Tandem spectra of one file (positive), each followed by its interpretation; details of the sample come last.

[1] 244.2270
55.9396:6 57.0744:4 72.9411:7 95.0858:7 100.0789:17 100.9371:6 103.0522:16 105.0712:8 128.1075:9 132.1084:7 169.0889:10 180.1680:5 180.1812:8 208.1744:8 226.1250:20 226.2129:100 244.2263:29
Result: Ion formula C14H30NO2+; adduct and structure open. Observed at 1258 s.

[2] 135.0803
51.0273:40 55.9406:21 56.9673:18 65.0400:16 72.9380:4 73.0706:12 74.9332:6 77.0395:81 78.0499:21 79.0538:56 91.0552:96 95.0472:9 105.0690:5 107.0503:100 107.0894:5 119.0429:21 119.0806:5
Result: Best ion formula, uncertain: C9H11O+. This spectrum alone may not be enough to confirm it. Observed at 1260 s.
Fragment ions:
107.0503 = C7H7O+ (loss of C2H4)
105.0690 = C8H9+ (loss of CH2O)
91.0552 = C7H7+ (loss of C2H4O)
79.0538 = C6H7+ (loss of C3H4O)
77.0395 = C6H5+ (loss of C3H6O)
Ranked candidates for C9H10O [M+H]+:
anol, CC=Cc1ccc(O)cc1 21%
other 79%

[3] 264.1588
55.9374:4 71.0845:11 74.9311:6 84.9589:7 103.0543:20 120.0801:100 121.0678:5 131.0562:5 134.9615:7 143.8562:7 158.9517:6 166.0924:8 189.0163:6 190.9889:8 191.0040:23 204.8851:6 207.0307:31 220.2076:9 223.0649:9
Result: [M+H]+ of C15H21NO3; a weak lead is Phe-C6:0, CCCCCC(=O)NC(Cc1ccccc1)C(=O)O or something close to it. Observed at 1265 s.
Fragment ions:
120.0801 = C8H10N+
103.0543 = C8H7+
71.0845 = C5H11+
Ranked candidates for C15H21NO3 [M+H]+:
Phe-C6:0, CCCCCC(=O)NC(Cc1ccccc1)C(=O)O 21%
2-(4-methylpentanoylamino)-3-phenylpropanoic acid, CC(C)CCC(=O)NC(Cc1ccccc1)C(=O)O 13%
other 66%

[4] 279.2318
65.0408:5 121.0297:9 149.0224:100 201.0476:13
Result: Best ion formula, uncertain: C18H31O2+. This spectrum alone may not be enough to confirm it. Some main peaks are unassigned, so the spectrum may be mixed. Observed at 1241 s.

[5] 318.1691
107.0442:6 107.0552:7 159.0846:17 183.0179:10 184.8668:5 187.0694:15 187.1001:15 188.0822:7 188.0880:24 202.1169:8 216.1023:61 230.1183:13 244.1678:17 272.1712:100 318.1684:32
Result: Best ion formula, uncertain: C18H24NO4+. Observed at 1269 s.

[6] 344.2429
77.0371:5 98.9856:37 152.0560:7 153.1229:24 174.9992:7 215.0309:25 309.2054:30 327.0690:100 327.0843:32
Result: Best ion formula, uncertain: C18H34NO5+. Some main peaks are unassigned, so the spectrum may be mixed. Observed at 1254 s.

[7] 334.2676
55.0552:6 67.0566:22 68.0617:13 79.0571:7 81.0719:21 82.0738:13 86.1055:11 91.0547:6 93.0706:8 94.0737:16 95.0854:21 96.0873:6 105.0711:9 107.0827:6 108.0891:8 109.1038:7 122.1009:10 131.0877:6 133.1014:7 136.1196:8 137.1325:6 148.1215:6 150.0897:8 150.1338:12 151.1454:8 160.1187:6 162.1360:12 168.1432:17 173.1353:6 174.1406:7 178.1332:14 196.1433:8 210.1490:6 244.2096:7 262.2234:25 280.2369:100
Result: Losses from the precursor: 3 H2O to 280.2369. Low-mass fragments fit 133.1014 C10H13+, 105.0711 C8H9+, 95.0854 C7H11+, 93.0706 C7H9+, 91.0547 C7H7+, 55.0552 C4H7+. Observed at 1270 s.

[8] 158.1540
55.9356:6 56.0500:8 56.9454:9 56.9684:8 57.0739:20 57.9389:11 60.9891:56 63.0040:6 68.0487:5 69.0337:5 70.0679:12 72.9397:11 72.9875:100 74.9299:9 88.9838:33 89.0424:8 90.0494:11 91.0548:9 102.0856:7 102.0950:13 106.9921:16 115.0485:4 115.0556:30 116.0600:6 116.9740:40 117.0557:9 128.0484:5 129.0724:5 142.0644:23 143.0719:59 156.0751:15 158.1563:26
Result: Best ion formula, uncertain: C9H20NO+. This spectrum alone may not be enough to confirm it. Some main peaks are unassigned, so the spectrum may be mixed. Observed at 1267 s.

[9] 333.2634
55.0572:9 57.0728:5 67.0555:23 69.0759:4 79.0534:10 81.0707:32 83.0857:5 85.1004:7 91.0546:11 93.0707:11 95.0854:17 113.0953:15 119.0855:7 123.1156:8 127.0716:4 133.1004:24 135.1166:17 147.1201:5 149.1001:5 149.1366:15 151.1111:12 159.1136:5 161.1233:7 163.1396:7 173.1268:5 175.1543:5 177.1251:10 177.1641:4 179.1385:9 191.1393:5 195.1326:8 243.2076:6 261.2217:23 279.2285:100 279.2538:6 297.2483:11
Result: Likely formula C18H36O5 ([M+H]+, ion C18H37O5+). Observed at 1242 s.
Fragment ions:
261.2217 = C18H29O+ (loss of H8O4)
177.1641 = C13H21+
151.1111 = C10H15O+
135.1166 = C10H15+
133.1004 = C10H13+
119.0855 = C9H11+
113.0953 = C7H13O+
95.0854 = C7H11+
93.0707 = C7H9+
91.0546 = C7H7+
85.1004 = C6H13+
83.0857 = C6H11+
81.0707 = C6H9+
79.0534 = C6H7+
67.0555 = C5H7+

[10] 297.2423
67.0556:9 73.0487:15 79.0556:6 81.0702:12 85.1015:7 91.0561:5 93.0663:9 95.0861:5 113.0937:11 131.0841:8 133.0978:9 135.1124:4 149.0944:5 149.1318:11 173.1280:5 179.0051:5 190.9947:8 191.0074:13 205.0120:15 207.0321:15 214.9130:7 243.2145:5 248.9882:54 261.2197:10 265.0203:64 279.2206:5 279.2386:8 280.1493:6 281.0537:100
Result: Low-mass fragments fit 95.0861 C7H11+, 85.1015 C6H13+, 81.0702 C6H9+. Observed at 1241 s.

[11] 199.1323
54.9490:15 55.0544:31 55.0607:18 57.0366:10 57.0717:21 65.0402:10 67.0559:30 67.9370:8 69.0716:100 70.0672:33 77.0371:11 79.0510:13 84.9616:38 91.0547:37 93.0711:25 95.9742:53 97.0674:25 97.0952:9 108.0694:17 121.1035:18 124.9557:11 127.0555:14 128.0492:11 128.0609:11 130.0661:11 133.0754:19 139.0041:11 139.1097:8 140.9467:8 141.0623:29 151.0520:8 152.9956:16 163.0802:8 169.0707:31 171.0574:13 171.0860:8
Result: Best ion formula, uncertain: C11H19O3+. Some main peaks are unassigned, so the spectrum may be mixed. Observed at 1243 s.

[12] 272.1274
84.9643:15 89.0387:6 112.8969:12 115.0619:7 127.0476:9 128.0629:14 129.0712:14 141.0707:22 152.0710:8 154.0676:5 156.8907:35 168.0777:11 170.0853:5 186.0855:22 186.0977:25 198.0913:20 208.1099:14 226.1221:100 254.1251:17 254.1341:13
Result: Likely formula C16H17NO3 ([M+H]+, ion C16H18NO3+). Observed at 1263 s.
Fragment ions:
226.1221 = C15H16NO+ (loss of CH2O2)
208.1099 = C12H16O3+•
198.0913 = C13H12NO+ (loss of C3H6O2)
168.0777 = C9H12O3+•
152.0710 = C8H10NO2+
141.0707 = C11H9+
129.0712 = C10H9+
128.0629 = C10H8+•
89.0387 = C7H5+

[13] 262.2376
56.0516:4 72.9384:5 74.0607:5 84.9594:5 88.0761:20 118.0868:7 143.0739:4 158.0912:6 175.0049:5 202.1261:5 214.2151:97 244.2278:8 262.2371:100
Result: Low-mass fragments fit 118.0868 C5H12NO2+, 88.0761 C4H10NO+, 74.0607 C3H8NO+. Observed at 1248 s.

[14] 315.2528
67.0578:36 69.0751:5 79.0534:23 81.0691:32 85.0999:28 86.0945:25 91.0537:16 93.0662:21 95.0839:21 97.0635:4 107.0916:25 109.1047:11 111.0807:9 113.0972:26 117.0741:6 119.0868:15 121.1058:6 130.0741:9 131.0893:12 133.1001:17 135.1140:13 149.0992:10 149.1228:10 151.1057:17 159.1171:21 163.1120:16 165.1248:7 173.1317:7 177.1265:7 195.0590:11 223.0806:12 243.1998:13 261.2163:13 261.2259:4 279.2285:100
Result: Low-mass fragments fit 113.0972 C7H13O+. Observed at 1241 s.

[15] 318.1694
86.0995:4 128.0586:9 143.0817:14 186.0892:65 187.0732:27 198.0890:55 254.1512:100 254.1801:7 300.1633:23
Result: Best ion formula, uncertain: C18H24NO4+. This ion alone may not settle the call. Observed at 1239 s.
Fragment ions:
254.1512 = C14H22O4+•
198.0890 = C10H14O4+•

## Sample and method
Source given for the study: vinegar
Mass spectrometer: Agilent 5977B,  TripleTOF5600
Material: commercial vinegar
Data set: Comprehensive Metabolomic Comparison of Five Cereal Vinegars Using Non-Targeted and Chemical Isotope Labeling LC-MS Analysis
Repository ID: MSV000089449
